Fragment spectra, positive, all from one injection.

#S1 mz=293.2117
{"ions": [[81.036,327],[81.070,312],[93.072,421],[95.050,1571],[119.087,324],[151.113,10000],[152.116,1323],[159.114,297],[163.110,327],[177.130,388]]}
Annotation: Ion formula C18H29O3+; adduct and structure open. This scan alone may not settle the call. Estimated probability 0.97. Retention 7.7 min.
Chance of each structure for C18H28O3 [M+H]+: FA 18:4+1O, CCC=CCC1C(=O)C=CC1CCCCCCCC(=O)O (0.06); 12,13(S)-EOTrE, CCC=CCC1OC1=CC=CCCCCCCCC(=O)O (0.04); other (0.90)
Peak assignments: m/z 95.050 C6H7O+; m/z 151.113 C10H15O+

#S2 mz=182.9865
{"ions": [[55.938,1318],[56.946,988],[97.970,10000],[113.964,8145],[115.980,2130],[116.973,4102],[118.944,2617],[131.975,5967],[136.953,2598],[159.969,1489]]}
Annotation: Likely inorganic or metal-containing ion. Estimated probability 0.80. Retention 13.3 min.

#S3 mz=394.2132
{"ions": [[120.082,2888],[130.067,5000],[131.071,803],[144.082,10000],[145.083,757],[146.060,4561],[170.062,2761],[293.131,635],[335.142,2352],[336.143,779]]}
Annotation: C23H28N3O3+; most likely C23H28N3O3 as [M]+. No structure assigned. Class: Carboxylic acids and derivatives. Estimated probability 0.88. Retention 4.0 min.
Chance of each structure for C23H28N3O3 [M]+: C[N+](C)(C)C(Cc1c[nH]c2ccccc12)C(=O)NC(Cc1ccccc1)C(=O)O (in silico) (0.21); other (0.79)
Peak assignments: m/z 120.082 C8H10N+; m/z 130.067 C9H8N+; m/z 144.082 C10H10N+; m/z 146.060 C9H8NO+; m/z 170.062 C11H8NO+; m/z 293.131 C18H17N2O2+; m/z 335.142 C20H19N2O3+

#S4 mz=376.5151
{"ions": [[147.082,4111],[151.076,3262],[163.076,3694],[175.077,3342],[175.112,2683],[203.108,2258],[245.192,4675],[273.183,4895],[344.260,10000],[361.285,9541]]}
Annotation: Unassigned. Retention 5.4 min.

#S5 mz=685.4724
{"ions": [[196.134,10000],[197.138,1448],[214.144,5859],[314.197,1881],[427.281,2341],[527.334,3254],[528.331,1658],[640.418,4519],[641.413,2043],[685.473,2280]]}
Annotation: Tentatively Enniatin I, CCC(C)C1OC(=O)C(C(C)C)N(C)C(=O)C(C(C)C)OC(=O)C(C(C)C)N(C)C(=O)C(C(C)CC)OC(=O)C(C(C)C)N(C)C1=O or a related isomer (C35H61N3O9, [M+NH4]+). Class: Peptidomimetics. Estimated probability 0.52. Retention 7.9 min.
Peak assignments: m/z 196.134 C11H18NO2+; m/z 214.144 C11H20NO3+; m/z 314.197 C16H28NO5+; m/z 527.334 C27H47N2O8+; m/z 528.331 C26H46N3O8+; m/z 640.418 C33H58N3O9+; m/z 641.413 C32H57N4O9+; m/z 685.473 C35H65N4O9+ precursor

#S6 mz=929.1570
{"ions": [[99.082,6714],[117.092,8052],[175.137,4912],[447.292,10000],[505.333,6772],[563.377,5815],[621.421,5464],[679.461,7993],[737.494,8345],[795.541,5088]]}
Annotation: Fragments with one fitting formula: 99.082 C6H11O+. Retention 11.3 min.

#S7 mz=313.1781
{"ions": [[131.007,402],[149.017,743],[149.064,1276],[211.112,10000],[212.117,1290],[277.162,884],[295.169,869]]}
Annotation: Ranked ion formulas (unconfirmed): C20H25O3+ 0.70. Under C20H25O3+: main product ions: 295.169 C20H23O2+, 277.162 C20H21O+, 211.112 C15H15O+. Retention 5.3 min.

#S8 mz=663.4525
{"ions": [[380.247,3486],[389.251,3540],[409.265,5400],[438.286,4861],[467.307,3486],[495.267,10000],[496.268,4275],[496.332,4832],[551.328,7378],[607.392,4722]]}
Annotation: [M+H]+ of C42H63O4P; probably Tris(2,4-di-tert-butylphenyl)phosphate, CC(C)(C)c1ccc(OP(=O)(Oc2ccc(C(C)(C)C)cc2C(C)(C)C)Oc2ccc(C(C)(C)C)cc2C(C)(C)C)c(C(C)(C)C)c1 or a near isomer. Retention 11.8 min.

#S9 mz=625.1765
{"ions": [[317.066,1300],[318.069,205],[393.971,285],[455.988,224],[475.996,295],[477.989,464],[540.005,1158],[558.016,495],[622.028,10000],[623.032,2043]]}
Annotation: Ion formula C28H33O16+; adduct and structure open. Much of the strong signal is not assigned to this ion. Retention 4.0 min.

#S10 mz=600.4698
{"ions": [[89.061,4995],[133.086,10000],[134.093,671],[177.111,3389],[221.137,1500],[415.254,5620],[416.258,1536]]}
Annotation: [M+NH4]+ of C30H62O10; probably Polidocanol, CCCCCCCCCCCCOCCOCCOCCOCCOCCOCCOCCOCCOCCO or a near isomer. Estimated probability 0.73. Retention 7.7 min.
Chance of each structure for C30H62O10 [M+NH4]+: Polidocanol, CCCCCCCCCCCCOCCOCCOCCOCCOCCOCCOCCOCCOCCO (0.73); other (0.27)
Peak assignments: m/z 89.061 C4H9O2+; m/z 133.086 C6H13O3+; m/z 415.254 C18H39O10+

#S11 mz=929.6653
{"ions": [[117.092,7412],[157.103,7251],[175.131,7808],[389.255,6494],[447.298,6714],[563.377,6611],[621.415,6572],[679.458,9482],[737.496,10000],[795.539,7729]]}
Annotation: Fragments with one fitting formula: 157.103 C12H13+. Retention 11.2 min.

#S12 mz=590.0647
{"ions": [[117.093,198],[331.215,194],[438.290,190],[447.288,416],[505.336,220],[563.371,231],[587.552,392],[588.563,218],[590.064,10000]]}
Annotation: Likely inorganic or metal-containing ion. This scan alone may not settle the call. Estimated probability 0.78. Retention 10.7 min.

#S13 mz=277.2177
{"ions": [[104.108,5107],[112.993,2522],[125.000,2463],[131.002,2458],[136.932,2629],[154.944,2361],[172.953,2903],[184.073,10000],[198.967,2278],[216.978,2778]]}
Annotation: Unknown. Retention 6.8 min.

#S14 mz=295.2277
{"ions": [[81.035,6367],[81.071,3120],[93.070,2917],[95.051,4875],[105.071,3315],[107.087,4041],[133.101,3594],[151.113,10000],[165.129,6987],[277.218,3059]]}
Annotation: Tentatively the lipid FA 18:3;O (C18H30O3, [M+H]+). Estimated probability 0.56. Retention 7.3 min.
Peak assignments: m/z 81.035 C5H5O+; m/z 81.071 C6H9+; m/z 93.070 C7H9+; m/z 105.071 C8H9+; m/z 107.087 C8H11+; m/z 133.101 C10H13+; m/z 151.113 C10H15O+; m/z 165.129 C11H17O+; m/z 277.218 C18H29O2+

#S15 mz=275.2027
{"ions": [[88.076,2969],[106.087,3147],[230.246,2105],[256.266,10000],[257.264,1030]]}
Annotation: Ion formula C18H27O2+; adduct and structure open. This scan alone may not settle the call. Retention 5.8 min.

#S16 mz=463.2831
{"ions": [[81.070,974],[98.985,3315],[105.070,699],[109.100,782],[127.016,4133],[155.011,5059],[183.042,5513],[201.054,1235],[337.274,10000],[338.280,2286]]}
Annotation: Tentatively CCCCCC=CCC=CCCCCCCCC(=O)OCC(O)COP(=O)(O)OCC or a related isomer (C23H43O7P, [M+H]+). Estimated probability 0.52. Retention 7.5 min.
Chance of each structure for C23H43O7P [M+H]+: CCCCCC=CCC=CCCCCCCCC(=O)OCC(O)COP(=O)(O)OCC (0.41); CCCCCC=CCC=CCCCCCCCC(=O)OC(CO)COP(=O)(O)OCC (in silico) (0.05); other (0.54)
Peak assignments: m/z 81.070 C6H9+; m/z 98.985 H4O4P+; m/z 105.070 C8H9+; m/z 127.016 C2H8O4P+; m/z 155.011 C3H8O5P+; m/z 183.042 C5H12O5P+; m/z 201.054 C5H14O6P+; m/z 337.274 C21H37O3+

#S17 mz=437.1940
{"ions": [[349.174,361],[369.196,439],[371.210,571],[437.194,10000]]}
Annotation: Ion formula C24H30NaO6+; adduct and structure open. Another ion of the same compound would help confirm this. Retention 6.3 min.

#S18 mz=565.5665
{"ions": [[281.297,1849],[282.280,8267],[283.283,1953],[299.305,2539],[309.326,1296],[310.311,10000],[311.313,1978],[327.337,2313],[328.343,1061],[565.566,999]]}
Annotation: Tentatively N-[2-(hexadecanoylamino)ethyl]octadecanamide, CCCCCCCCCCCCCCCCCC(=O)NCCNC(=O)CCCCCCCCCCCCCCC or a related isomer (C36H72N2O2, [M+H]+). Class: Fatty Acyls. Estimated probability 0.65. Retention 13.1 min.
Chance of each structure for C36H72N2O2 [M+H]+: N-[2-(hexadecanoylamino)ethyl]octadecanamide, CCCCCCCCCCCCCCCCCC(=O)NCCNC(=O)CCCCCCCCCCCCCCC (0.65); other (0.35)
Peak assignments: m/z 281.297 C18H37N2+; m/z 282.280 C18H36NO+; m/z 299.305 C18H39N2O+; m/z 309.326 C20H41N2+; m/z 310.311 C20H40NO+; m/z 327.337 C20H43N2O+; m/z 565.566 C36H73N2O2+ precursor

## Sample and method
Source given for the study: food metagenome
Instrument: maXis
Preparation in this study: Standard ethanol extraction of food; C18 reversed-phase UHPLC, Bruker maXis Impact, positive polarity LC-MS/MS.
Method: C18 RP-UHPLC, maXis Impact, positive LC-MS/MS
Material: Roll_wheat_or_cracked_wheat
Extract: ethanol
Title: GFOP - Food - Plate13 complex
